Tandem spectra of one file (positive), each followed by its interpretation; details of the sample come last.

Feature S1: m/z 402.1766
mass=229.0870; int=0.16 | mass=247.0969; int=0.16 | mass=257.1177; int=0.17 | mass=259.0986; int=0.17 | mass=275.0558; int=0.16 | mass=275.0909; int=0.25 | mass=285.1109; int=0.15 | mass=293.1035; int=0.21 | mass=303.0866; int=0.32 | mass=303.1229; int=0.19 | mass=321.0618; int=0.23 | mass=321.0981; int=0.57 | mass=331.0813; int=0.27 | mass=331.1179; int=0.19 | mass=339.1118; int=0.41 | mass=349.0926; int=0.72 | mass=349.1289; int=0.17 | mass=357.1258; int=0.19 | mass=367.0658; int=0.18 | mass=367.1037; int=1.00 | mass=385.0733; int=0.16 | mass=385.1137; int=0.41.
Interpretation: No confident match or formula. Observed at 46 s.

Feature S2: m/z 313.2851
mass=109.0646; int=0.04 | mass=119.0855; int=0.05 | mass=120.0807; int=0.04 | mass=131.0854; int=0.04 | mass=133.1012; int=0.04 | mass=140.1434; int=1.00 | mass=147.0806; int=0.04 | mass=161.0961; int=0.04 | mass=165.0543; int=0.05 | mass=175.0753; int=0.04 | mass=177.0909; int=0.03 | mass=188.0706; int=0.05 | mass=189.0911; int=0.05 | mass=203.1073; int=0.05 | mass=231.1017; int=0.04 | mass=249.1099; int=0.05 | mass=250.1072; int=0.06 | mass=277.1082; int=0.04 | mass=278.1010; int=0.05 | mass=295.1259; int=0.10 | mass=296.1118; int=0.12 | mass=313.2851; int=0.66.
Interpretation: Tentative composition C18H37N2O2+. Confidence 0.54. Observed at 191 s.
Annotated peaks: m/z 109.0646 C7H9O+; m/z 119.0855 C9H11+; m/z 120.0807 C8H10N+; m/z 140.1434 C9H18N+; m/z 313.2851 C18H37N2O2+ (precursor)

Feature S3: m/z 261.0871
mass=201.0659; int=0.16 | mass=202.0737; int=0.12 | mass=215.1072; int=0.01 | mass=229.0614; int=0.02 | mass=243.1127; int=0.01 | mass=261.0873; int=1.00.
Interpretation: Tentative composition C13H13N2O4+. Confidence 0.61. Observed at 216 s.
Annotated peaks: m/z 201.0659 C11H9N2O2+ (loss of C2H4O2); m/z 202.0737 C11H10N2O2+•; m/z 229.0614 C12H9N2O3+ (loss of CH4O); m/z 261.0873 C13H13N2O4+ (precursor)

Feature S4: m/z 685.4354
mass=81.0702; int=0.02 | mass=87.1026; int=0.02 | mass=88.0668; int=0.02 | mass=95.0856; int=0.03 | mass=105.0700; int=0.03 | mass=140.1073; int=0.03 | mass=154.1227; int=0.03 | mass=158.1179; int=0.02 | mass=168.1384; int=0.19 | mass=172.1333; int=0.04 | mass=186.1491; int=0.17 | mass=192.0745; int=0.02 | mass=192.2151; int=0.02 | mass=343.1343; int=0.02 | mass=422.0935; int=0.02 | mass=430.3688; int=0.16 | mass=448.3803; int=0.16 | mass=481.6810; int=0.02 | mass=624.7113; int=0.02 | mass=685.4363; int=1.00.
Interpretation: Ion formula C42H63NaO4P+; adduct and structure open. This ion alone may not settle the call. Observed at 693 s.

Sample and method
Source given for the study: environmental samples
Instrument: Q Exactive
Study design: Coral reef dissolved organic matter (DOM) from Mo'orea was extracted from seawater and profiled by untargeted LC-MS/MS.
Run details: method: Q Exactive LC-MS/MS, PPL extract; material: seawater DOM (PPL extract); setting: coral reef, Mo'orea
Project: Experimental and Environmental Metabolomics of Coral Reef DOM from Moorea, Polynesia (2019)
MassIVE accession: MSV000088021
